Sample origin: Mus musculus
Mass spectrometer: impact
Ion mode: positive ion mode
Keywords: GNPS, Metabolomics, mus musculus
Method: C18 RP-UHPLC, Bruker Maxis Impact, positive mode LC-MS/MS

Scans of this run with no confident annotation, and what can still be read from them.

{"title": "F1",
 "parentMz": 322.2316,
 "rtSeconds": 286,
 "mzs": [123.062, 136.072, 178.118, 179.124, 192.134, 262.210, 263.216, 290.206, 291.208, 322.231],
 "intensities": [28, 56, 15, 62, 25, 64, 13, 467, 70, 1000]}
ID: Losses from the precursor: CH4O to 290.206, C2H4O2 to 262.210.

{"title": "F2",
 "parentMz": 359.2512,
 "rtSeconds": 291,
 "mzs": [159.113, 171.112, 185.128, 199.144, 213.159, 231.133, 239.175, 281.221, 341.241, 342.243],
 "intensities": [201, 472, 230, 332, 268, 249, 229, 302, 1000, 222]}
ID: Ion formula C23H35O3+; adduct and structure open. A better scan would help confirm this. Some main peaks are unassigned, so the spectrum may be mixed.

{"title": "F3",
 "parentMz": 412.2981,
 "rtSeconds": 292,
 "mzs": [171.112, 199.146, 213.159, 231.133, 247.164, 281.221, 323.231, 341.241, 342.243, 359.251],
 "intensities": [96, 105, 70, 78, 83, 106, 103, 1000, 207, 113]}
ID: Best ion formula, uncertain: C23H42NO5+. A better scan would help confirm this. Some main peaks are unassigned, so the spectrum may be mixed.

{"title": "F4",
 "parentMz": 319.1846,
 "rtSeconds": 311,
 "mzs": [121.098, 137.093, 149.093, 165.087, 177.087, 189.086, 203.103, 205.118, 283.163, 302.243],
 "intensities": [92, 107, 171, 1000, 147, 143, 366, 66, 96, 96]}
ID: Best ion formula, uncertain: C19H27O4+. A better scan would help confirm this. Some main peaks are unassigned, so the spectrum may be mixed.

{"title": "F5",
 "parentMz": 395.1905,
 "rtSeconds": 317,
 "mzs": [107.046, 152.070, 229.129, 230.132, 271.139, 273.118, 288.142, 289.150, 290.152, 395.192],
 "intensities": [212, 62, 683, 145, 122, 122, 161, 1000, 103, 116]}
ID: Likely formula C23H26N2O4 ([M+H]+, ion C23H27N2O4+).
Peak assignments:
  107.046 C2H7N2O3+
  152.070 C8H10NO2+
  271.139 C16H19N2O2+
  273.118 C15H17N2O3+
  289.150 C16H21N2O3+
  395.192 C23H27N2O4+ precursor

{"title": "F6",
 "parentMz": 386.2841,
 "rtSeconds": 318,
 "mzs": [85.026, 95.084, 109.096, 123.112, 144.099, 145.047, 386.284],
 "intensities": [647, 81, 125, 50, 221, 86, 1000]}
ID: Best ion formula, uncertain: C21H40NO5+. A better scan would help confirm this.
Peak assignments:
  85.026 C4H5O2+
  95.084 C7H11+
  145.047 C6H9O4+
  386.284 C21H40NO5+ precursor

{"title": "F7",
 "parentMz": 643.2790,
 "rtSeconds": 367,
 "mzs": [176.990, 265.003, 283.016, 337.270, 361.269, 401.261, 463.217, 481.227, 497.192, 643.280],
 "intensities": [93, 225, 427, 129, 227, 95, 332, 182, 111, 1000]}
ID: A weak lead: LPI 20:4, C29H49O12P, [M+Na]+.
Peak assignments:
  176.990 C3H7NaO5P+
  463.217 C23H37NaO6P+
  481.227 C23H39NaO7P+
  643.280 C29H49NaO12P+ precursor

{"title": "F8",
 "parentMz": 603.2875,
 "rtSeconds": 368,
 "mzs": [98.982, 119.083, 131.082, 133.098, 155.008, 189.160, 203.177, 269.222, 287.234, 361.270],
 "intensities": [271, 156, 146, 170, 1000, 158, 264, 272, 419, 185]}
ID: Best ion formula, uncertain: C29H48O11P+.
Peak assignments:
  98.982 H4O4P+
  119.083 C9H11+
  155.008 C3H8O5P+
  203.177 C15H23+
  269.222 C20H29+
  287.234 C20H31O+
  361.270 C23H37O3+

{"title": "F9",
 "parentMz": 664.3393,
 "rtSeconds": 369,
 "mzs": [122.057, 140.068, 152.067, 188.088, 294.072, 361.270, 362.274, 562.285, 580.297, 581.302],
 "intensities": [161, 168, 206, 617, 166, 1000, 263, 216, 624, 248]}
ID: Likely formula C31H54NO12P ([M+H]+, ion C31H55NO12P+).
Peak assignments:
  140.068 C7H10NO2+
  188.088 C8H14NO4+
  361.270 C23H37O3+
  580.297 C30H47NO8P+ loss of CH8O4
Possible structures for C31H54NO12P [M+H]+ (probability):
  CCCCCC=CCC=CCC=CCC=CCCCC(=O)OC(CO)COP(=O)(O)OCCNCC1(O)OCC(O)C(O)C1O (in silico) (13%)
  CCCCCC=CCC=CCC=CCC=CCCCC(=O)OCC(O)COP(=O)(O)OCCNCC1(O)OCC(O)C(O)C1O (in silico) (6%)
  something else (81%)

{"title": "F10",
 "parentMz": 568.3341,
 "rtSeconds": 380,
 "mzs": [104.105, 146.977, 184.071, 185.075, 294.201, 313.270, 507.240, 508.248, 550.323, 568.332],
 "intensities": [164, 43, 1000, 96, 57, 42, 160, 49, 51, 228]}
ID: Likely the lipid LPC 22:6 (C30H50NO7P, [M+H]+).
Peak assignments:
  104.105 C5H14NO+
  184.071 C5H15NO4P+
  313.270 C19H37O3+
  550.323 C30H49NO6P+ loss of H2O
  568.332 C30H51NO7P+ precursor

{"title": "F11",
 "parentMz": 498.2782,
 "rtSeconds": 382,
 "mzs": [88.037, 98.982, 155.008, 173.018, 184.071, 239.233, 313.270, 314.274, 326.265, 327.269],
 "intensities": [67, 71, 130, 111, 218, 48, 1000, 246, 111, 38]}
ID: Likely the lipid LPS 16:0 (C22H44NO9P, [M+H]+).
Peak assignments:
  88.037 C3H6NO2+
  98.982 H4O4P+
  155.008 C3H8O5P+
  173.018 C3H10O6P+
  184.071 C5H15NO4P+
  239.233 C16H31O+
  313.270 C19H37O3+
  326.265 C19H36NO3+

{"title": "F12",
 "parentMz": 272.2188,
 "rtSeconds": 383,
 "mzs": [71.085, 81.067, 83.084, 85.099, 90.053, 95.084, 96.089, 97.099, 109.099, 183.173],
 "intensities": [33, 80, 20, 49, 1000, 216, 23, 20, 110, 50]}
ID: Ion formula C15H30NO3+; adduct and structure open. Class: Carboxylic acids and derivatives. A better scan would help confirm this.
Peak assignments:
  85.099 C6H13+
  90.053 C3H8NO2+
  95.084 C7H11+
  109.099 C8H13+
  183.173 C12H23O+ loss of C3H7NO2

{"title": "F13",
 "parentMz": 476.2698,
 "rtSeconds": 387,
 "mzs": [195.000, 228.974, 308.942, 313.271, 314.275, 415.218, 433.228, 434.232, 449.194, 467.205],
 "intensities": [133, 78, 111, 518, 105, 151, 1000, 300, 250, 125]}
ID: A weak lead: LPE 16:0, C21H44NO7P, [M+Na]+.
Peak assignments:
  313.271 C19H37O3+
  415.218 C19H37NaO6P+ loss of C2H7NO
  433.228 C19H39NaO7P+ loss of C2H5N

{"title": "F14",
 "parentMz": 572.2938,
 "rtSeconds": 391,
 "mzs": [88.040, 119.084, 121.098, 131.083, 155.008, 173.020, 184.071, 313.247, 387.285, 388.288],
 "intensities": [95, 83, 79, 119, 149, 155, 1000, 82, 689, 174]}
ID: A weak lead: LPS 22:5, C28H46NO9P, [M+H]+.
Peak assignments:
  88.040 C3H6NO2+
  119.084 C9H11+
  131.083 C10H11+
  155.008 C3H8O5P+
  184.071 C5H15NO4P+
  313.247 C22H33O+
  387.285 C25H39O3+

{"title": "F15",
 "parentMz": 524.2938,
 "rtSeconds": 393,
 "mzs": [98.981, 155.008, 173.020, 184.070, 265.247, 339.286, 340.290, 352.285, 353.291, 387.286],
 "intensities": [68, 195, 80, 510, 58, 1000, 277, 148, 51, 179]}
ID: A weak lead: LPS 18:1, C24H46NO9P, [M+H]+.
Peak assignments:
  155.008 C3H8O5P+
  184.070 C5H15NO4P+
  339.286 C21H39O3+
  352.285 C21H38NO3+

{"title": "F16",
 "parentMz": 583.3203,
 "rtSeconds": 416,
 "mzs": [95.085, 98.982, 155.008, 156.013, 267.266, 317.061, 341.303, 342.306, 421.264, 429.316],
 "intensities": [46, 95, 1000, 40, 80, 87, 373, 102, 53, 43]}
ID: Likely the lipid LPI 18:0 (C27H53O12P, [M+H-H2O]+).
Peak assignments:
  95.085 C7H11+
  98.982 H4O4P+
  155.008 C3H8O5P+
  267.266 C18H35O+
  341.303 C21H41O3+
  421.264 C21H42O6P+
  429.316 C24H45O6+

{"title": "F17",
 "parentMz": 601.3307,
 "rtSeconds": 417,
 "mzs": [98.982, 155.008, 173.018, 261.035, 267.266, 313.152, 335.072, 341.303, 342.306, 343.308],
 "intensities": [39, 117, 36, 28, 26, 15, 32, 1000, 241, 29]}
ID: Likely the lipid LPI 18:0 (C27H53O12P, [M+H]+).
Peak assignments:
  155.008 C3H8O5P+
  341.303 C21H41O3+

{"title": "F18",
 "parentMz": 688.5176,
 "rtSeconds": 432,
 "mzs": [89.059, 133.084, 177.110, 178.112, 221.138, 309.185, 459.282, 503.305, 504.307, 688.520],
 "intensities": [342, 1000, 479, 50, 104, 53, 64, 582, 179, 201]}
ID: Likely formula C34H70O12 ([M+NH4]+, ion C34H74NO12+). Class: Organooxygen compounds.
Peak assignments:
  89.059 C4H9O2+
  133.084 C6H13O3+
  177.110 C8H17O4+
  221.138 C10H21O5+
  503.305 C22H47O12+
  688.520 C34H74NO12+ precursor

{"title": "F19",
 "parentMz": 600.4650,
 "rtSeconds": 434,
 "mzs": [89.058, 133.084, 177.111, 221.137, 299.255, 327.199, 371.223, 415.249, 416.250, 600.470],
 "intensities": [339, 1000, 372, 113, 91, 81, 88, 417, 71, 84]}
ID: Likely Polidocanol, CCCCCCCCCCCCOCCOCCOCCOCCOCCOCCOCCOCCOCCO or a close isomer (C30H62O10, [M+NH4]+).
Peak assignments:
  89.058 C4H9O2+
  133.084 C6H13O3+
  177.111 C8H17O4+
  221.137 C10H21O5+
  299.255 C18H35O3+
  327.199 C14H31O8+
  371.223 C16H35O9+
  415.249 C18H39O10+
  600.470 C30H66NO10+ precursor
Possible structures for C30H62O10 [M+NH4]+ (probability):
  Polidocanol, CCCCCCCCCCCCOCCOCCOCCOCCOCCOCCOCCOCCOCCO (72%)
  something else (28%)

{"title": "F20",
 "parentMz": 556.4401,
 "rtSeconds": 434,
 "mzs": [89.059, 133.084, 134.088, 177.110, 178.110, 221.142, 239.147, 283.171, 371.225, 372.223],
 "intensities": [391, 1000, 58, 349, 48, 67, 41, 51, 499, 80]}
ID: [M+NH4]+ of C28H58O9; a weak lead is Octaethylene glycol monododecyl ether, CCCCCCCCCCCCOCCOCCOCCOCCOCCOCCOCCOCCO or something close to it.
Peak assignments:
  89.059 C4H9O2+
  133.084 C6H13O3+
  177.110 C8H17O4+
  239.147 C10H23O6+
  283.171 C12H27O7+
  371.225 C16H35O9+
  372.223 C15H34NO9+
Possible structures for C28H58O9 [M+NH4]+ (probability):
  Octaethylene glycol monododecyl ether, CCCCCCCCCCCCOCCOCCOCCOCCOCCOCCOCCOCCO (52%)
  CCCCCCCCCCC(C)OCCOCCOCCOCCOCCOCCOCCOCCO (in silico) (4%)
  CCCCCCCCCC(CC)OCCOCCOCCOCCOCCOCCOCCOCCO (in silico) (3%)
  something else (41%)

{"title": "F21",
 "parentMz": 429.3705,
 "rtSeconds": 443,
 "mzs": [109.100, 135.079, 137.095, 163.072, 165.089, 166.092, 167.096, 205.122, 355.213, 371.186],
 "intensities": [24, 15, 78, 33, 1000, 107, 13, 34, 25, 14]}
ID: Likely formula C29H48O2 ([M+H]+, ion C29H49O2+).
Peak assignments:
  137.095 C9H13O+
  165.089 C10H13O2+
Possible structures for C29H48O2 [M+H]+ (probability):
  Cc1c(C)c2c(c(C)c1O)CCC(C)(C=CCC(C)CCCC(C)CCCC(C)C)O2 (19%)
  Cc1c(C)c2c(c(C)c1O)CCC(C)(CCCC(C)CCCC(C)CCC1CC1C)O2 (5%)
  C=C(C)C(CCC(C)CCCC(C)C)CCC1(C)CCc2c(C)c(O)c(C)c(C)c2O1 (4%)
  CCCCCCCCCCCCCC=CCC1(C)CCc2c(C)c(O)c(C)c(C)c2O1 (3%)
  something else (69%)

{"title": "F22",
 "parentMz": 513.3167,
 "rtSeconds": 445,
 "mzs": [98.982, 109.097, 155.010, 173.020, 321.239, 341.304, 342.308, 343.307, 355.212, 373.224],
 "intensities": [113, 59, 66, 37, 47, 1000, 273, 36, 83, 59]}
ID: Likely the lipid LPG 18:0 (C24H49O9P, [M+H]+).
Peak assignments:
  98.982 H4O4P+
  341.304 C21H41O3+

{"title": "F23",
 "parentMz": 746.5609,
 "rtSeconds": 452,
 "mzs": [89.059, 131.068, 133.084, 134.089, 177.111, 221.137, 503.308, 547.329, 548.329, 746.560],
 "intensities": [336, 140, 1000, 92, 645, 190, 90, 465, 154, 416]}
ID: Likely formula C37H76O13 ([M+NH4]+, ion C37H80NO13+).
Peak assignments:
  89.059 C4H9O2+
  131.068 C6H11O3+
  133.084 C6H13O3+
  177.111 C8H17O4+
  221.137 C10H21O5+
  503.308 C22H47O12+
  547.329 C24H51O13+
  548.329 C23H50NO13+
  746.560 C37H80NO13+ precursor
Possible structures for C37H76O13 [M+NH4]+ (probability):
  CCCCCCCCCCCCCOCCOCCOCCOCCOCCOCCOCCOCCOCCOCCOCCOCCO (9%)
  CCCCCCCCCCCC(C)OCCOCCOCCOCCOCCOCCOCCOCCOCCOCCOCCOCCO (in silico) (6%)
  something else (85%)

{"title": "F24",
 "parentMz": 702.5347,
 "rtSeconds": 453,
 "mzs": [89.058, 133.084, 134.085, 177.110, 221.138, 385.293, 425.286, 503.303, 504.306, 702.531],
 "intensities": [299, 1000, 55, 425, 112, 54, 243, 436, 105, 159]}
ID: Best ion formula, uncertain: C35H76NO12+.
Peak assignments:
  89.058 C4H9O2+
  133.084 C6H13O3+
  177.110 C8H17O4+
  221.138 C10H21O5+
  385.293 C22H41O5+
  503.303 C22H47O12+
  702.531 C35H76NO12+ precursor
Possible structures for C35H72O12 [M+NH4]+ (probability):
  CCCCCCCCCCCCCOCCOCCOCCOCCOCCOCCOCCOCCOCCOCCOCCO (26%)
  CCCCCCCCCCCC(C)OCCOCCOCCOCCOCCOCCOCCOCCOCCOCCOCCO (in silico) (4%)
  something else (70%)

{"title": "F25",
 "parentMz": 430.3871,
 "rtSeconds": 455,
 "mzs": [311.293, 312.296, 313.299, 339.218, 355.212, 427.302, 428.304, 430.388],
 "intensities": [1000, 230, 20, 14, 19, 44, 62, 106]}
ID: [M]+ of C25H52NO4; a weak lead is bis(2-hydroxyethyl)-methyl-(2-octadecanoyloxyethyl)azanium, CCCCCCCCCCCCCCCCCC(=O)OCC[N+](C)(CCO)CCO or something close to it.
Peak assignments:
  311.293 C20H39O2+
  430.388 C25H52NO4+ precursor
Possible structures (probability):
  bis(2-hydroxyethyl)-methyl-(2-octadecanoyloxyethyl)azanium, CCCCCCCCCCCCCCCCCC(=O)OCC[N+](C)(CCO)CCO as [M]+ (62%)
  2-(2-prop-2-enoxyethoxy)ethyl octadecanoate, C=CCOCCOCCOC(=O)CCCCCCCCCCCCCCCCC as [M+NH4]+ (4%)
  2-[2-[2-(methylamino)ethoxy]ethoxy]ethyl octadecanoate, CCCCCCCCCCCCCCCCCC(=O)OCCOCCOCCNC as [M+H]+ (3%)
  something else (31%)

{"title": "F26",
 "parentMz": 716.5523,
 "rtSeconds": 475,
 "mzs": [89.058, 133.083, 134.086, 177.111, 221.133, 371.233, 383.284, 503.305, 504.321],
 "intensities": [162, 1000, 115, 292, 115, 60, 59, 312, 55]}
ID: Best ion formula, uncertain: C36H78NO12+.
Peak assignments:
  89.058 C4H9O2+
  133.083 C6H13O3+
  177.111 C8H17O4+
  221.133 C17H17+
  503.305 C22H47O12+
Possible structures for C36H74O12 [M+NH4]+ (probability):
  CCCCCCCCCCCCCCOCCOCCOCCOCCOCCOCCOCCOCCOCCOCCOCCO (24%)
  something else (76%)

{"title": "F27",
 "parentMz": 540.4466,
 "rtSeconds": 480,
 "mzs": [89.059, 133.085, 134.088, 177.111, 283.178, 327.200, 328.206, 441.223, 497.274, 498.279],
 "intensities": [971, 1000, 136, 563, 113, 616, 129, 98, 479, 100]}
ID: [M+NH4]+ of C28H58O8; a weak lead is CCCCCCCCCCCCCCOCCOCCOCCOCCOCCOCCOCCO or something close to it.
Peak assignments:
  327.200 C14H31O8+
Possible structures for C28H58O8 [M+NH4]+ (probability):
  CCCCCCCCCCCCCCOCCOCCOCCOCCOCCOCCOCCO (57%)
  something else (43%)

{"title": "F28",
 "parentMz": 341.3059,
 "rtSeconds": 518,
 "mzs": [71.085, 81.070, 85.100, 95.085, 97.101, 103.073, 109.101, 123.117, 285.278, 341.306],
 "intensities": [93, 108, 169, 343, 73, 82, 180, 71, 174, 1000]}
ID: Likely the lipid MG 18:0 (C21H42O4, [M+H-H2O]+).
Peak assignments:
  71.085 C5H11+
  81.070 C6H9+
  85.100 C6H13+
  95.085 C7H11+
  97.101 C7H13+
  103.073 C5H11O2+
  109.101 C8H13+
  123.117 C9H15+
  285.278 C18H37O2+ loss of C3H4O
  341.306 C21H41O3+ precursor

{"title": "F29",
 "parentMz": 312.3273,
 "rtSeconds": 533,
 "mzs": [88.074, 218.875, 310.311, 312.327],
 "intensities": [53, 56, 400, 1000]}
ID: Ion formula C20H42NO+; adduct and structure open. A better scan would help confirm this.

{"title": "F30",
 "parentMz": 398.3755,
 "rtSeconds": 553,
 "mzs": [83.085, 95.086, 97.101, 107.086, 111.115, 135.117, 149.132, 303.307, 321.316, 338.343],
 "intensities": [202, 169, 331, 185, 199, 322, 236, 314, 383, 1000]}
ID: By mass alone: 135.117 C10H15+, 111.115 C8H15+, 107.086 C8H11+, 97.101 C7H13+, 95.086 C7H11+, 83.085 C6H11+.

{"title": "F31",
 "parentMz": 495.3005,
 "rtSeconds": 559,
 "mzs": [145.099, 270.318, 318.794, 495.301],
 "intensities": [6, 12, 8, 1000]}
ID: Best ion formula, uncertain: C33H39N2O2+. A better scan would help confirm this.

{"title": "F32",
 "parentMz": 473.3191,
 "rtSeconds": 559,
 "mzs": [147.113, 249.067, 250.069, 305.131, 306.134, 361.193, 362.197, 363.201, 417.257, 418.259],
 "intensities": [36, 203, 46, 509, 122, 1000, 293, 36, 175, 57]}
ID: Likely formula C29H45O3P ([M+H]+, ion C29H46O3P+). Class: Benzene and substituted derivatives. A better scan would help confirm this.
Peak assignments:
  305.131 C17H22O3P+
  361.193 C21H30O3P+
  417.257 C25H38O3P+ loss of C4H8
Possible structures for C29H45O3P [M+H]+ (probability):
  CC(C)(C)c1ccc(OP(C)(=O)Oc2ccc(C(C)(C)C)cc2C(C)(C)C)c(C(C)(C)C)c1 (22%)
  bis(2,4-ditert-butylphenyl) methyl phosphite, COP(Oc1ccc(C(C)(C)C)cc1C(C)(C)C)Oc1ccc(C(C)(C)C)cc1C(C)(C)C (12%)
  Cc1cc(C(C)(C)C)c(OP(O)Oc2ccc(C(C)(C)C)cc2C(C)(C)C)c(C(C)(C)C)c1 (10%)
  something else (56%)

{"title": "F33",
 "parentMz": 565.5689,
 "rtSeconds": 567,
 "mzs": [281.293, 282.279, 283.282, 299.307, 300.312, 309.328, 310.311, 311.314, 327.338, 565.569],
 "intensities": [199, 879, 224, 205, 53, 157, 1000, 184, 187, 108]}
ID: [M+H]+ of C36H72N2O2; a weak lead is N-[2-(hexadecanoylamino)ethyl]octadecanamide, CCCCCCCCCCCCCCCCCC(=O)NCCNC(=O)CCCCCCCCCCCCCCC or something close to it. A better scan would help confirm this.
Peak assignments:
  281.293 C18H37N2+
  282.279 C18H36NO+
  299.307 C18H39N2O+
  310.311 C20H40NO+
  327.338 C20H43N2O+
Possible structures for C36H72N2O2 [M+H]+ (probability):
  N-[2-(hexadecanoylamino)ethyl]octadecanamide, CCCCCCCCCCCCCCCCCC(=O)NCCNC(=O)CCCCCCCCCCCCCCC (69%)
  something else (31%)

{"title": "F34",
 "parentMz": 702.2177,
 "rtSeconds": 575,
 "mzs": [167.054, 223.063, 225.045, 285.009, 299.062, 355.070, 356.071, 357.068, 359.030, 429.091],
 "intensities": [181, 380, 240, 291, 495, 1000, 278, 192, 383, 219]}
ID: Formula candidates: C30H40NO18+ (100% of fragment height).
